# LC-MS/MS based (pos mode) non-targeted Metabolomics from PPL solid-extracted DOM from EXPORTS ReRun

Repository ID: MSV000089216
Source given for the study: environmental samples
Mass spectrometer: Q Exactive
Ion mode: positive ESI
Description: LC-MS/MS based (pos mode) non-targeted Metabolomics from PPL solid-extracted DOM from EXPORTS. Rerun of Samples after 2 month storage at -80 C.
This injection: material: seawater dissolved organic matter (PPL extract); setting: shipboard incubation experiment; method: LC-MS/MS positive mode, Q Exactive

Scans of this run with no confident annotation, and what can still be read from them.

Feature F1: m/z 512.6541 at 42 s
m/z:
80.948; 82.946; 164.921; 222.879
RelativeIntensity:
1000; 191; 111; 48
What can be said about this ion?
Reads as inorganic or metal-containing ion. Confidence 0.80.

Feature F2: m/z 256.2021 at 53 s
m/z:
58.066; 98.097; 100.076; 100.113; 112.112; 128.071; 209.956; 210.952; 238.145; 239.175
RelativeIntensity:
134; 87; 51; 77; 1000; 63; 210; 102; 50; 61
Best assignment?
C13H26N3O2+; most likely C13H25N3O2 as [M+H]+. No structure assigned. Confidence 0.81.
Peak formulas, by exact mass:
- 58.066 C3H8N+
- 98.097 C6H12N+
- 100.076 C5H10NO+
- 100.113 C6H14N+
- 112.112 C7H14N+
- 128.071 C6H10NO2+
- 239.175 C13H23N2O2+ loss of NH3

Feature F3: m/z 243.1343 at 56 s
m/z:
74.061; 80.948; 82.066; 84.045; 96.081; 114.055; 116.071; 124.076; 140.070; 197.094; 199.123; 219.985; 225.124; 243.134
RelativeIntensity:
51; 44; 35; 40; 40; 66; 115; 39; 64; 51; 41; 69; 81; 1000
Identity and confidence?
Tentative composition C11H19N2O4+. Confidence 0.69.
Peak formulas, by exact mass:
- 74.061 C3H8NO+
- 82.066 C5H8N+
- 84.045 C4H6NO+
- 96.081 C6H10N+
- 114.055 C5H8NO2+
- 116.071 C5H10NO2+
- 124.076 C7H10NO+
- 140.070 C7H10NO2+
- 197.094 C9H13N2O3+ loss of C2H6O
- 225.124 C11H17N2O3+ loss of H2O
- 243.134 C11H19N2O4+ (precursor)

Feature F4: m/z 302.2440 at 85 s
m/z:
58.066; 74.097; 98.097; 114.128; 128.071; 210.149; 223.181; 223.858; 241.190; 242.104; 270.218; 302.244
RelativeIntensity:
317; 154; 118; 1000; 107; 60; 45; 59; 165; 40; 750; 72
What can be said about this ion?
Losses from the precursor: CH4O to 270.218. Fragments with one fitting formula: 128.071 C6H10NO2+, 114.128 C7H16N+, 98.097 C6H12N+, 74.097 C4H12N+.

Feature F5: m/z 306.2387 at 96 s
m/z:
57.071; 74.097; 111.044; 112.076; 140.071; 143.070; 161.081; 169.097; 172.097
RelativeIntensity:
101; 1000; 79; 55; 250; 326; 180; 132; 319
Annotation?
Fragments with one fitting formula: 161.081 C7H13O4+, 112.076 C6H10NO+, 74.097 C4H12N+.

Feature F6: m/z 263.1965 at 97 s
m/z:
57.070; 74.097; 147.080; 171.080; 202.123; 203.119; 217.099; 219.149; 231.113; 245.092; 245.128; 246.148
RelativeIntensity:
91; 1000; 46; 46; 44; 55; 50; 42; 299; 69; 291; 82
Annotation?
Tentative composition C12H27N2O4+. Another ion of the same compound would help confirm this. Confidence 0.89.
Peak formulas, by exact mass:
- 57.070 C4H9+
- 74.097 C4H12N+

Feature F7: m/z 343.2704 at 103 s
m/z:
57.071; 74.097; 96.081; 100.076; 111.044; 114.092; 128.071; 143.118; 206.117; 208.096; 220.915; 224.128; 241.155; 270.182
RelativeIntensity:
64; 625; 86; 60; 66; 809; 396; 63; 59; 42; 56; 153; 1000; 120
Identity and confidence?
Fragments with one fitting formula: 143.118 C7H15N2O+, 128.071 C6H10NO2+, 114.092 C6H12NO+, 111.044 C6H7O2+, 100.076 C5H10NO+, 96.081 C6H10N+, 74.097 C4H12N+.

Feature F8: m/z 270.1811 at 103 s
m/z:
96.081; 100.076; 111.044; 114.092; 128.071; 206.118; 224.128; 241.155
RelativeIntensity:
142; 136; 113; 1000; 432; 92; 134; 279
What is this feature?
Tentative composition C13H24N3O3+. Another ion of the same compound would help confirm this. Confidence 0.78.
Peak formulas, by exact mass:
- 96.081 C6H10N+
- 100.076 C5H10NO+
- 111.044 C6H7O2+
- 114.092 C6H12NO+
- 128.071 C6H10NO2+
- 206.118 C12H16NO2+ loss of CH8N2O
- 224.128 C12H18NO3+ loss of CH6N2
- 241.155 C12H21N2O3+ loss of CH3N
